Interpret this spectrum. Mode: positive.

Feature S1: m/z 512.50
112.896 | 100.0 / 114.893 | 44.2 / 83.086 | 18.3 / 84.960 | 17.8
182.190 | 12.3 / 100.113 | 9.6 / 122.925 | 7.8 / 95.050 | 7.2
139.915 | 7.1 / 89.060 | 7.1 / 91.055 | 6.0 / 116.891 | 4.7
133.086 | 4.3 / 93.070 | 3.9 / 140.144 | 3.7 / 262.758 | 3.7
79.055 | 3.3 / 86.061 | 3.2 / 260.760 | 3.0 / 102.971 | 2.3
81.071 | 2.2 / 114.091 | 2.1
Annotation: Reads as inorganic or metal-containing ion. A better scan would help confirm this. RT = 4.4 min

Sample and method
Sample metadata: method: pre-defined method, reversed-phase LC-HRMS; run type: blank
